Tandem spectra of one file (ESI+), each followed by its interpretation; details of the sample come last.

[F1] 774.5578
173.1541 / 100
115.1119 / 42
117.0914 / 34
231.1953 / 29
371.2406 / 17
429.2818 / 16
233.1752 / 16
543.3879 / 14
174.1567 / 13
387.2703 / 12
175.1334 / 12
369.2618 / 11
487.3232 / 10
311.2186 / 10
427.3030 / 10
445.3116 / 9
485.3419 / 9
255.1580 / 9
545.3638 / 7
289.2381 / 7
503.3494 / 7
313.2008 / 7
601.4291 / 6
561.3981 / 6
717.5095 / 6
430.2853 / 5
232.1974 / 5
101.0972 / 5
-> Low-mass fragments fit 117.0914 C6H13O2+. RT = 9.5 min

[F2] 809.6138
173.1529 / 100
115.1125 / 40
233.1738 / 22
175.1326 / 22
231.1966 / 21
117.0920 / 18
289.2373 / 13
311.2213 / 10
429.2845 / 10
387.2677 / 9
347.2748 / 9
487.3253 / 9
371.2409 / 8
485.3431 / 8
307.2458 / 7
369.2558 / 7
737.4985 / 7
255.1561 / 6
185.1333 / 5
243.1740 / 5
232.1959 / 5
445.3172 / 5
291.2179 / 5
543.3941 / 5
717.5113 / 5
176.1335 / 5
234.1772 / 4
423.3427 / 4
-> Low-mass fragments fit 117.0920 C6H13O2+, 115.1125 C7H15O+. RT = 9.6 min

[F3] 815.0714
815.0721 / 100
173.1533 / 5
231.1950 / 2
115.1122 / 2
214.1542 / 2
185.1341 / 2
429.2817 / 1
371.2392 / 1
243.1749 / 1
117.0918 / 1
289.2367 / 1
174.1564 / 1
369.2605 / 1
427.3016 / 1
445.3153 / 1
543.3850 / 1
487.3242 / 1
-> Low-mass fragments fit 117.0918 C6H13O2+, 115.1122 C7H15O+. RT = 9.6 min

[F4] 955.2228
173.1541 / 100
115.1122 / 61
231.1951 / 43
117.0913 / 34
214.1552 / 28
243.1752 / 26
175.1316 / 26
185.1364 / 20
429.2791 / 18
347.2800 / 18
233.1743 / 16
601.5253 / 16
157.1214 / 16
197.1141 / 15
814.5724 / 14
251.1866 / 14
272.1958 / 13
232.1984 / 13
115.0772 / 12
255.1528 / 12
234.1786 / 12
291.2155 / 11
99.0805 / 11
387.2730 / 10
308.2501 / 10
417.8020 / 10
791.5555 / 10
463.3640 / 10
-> Low-mass fragments fit 117.0913 C6H13O2+, 115.1122 C7H15O+. RT = 9.7 min

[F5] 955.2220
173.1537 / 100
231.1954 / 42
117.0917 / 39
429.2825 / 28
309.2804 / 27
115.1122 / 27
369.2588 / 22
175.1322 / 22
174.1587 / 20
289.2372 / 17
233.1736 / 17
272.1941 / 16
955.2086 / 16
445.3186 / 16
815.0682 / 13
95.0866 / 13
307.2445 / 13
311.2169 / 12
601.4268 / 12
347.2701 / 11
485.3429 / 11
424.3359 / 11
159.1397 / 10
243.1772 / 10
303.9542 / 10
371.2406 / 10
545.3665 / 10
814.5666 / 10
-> Low-mass fragments fit 117.0917 C6H13O2+, 115.1122 C7H15O+, 95.0866 C7H11+. RT = 9.7 min

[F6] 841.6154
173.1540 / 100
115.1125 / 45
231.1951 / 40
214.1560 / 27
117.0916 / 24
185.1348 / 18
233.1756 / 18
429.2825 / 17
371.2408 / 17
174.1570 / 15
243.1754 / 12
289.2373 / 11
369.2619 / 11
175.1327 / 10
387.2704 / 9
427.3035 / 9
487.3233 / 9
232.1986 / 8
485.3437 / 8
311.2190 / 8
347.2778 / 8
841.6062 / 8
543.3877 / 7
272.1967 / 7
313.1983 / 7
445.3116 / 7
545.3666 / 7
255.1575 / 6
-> Low-mass fragments fit 117.0916 C6H13O2+, 115.1125 C7H15O+. RT = 9.8 min

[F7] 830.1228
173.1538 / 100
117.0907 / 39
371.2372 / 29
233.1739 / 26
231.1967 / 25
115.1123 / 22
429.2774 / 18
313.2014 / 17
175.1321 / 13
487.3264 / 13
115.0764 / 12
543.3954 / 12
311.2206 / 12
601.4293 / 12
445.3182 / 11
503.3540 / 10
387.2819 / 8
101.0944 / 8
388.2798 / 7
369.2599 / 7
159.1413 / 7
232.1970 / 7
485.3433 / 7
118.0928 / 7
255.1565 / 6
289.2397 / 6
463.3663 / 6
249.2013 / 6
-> Low-mass fragments fit 115.1123 C7H15O+, 115.0764 C6H11O2+. RT = 9.8 min

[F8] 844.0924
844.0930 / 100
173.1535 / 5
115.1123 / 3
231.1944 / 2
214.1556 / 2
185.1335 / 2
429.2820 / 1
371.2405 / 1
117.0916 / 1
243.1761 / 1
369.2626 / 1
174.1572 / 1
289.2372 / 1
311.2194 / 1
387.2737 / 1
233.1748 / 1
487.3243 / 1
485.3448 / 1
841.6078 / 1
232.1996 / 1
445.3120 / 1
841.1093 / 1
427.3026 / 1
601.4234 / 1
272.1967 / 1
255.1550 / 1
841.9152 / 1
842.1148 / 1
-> Low-mass fragments fit 117.0916 C6H13O2+, 115.1123 C7H15O+. RT = 9.9 min

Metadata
Organism or sample type: Homo sapiens
Instrument: maXis
Study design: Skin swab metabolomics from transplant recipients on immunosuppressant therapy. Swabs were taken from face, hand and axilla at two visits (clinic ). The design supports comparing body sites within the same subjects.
Sample metadata: method: reverse phase C18, ESI positive, maXis Impact HD; treatment: immunosuppressant therapy after organ transplant; time: lab visit; side: Right; clinical group: transplant recipients, chronic illness; material: axilla skin swab; extract: methanol 100%
Dataset: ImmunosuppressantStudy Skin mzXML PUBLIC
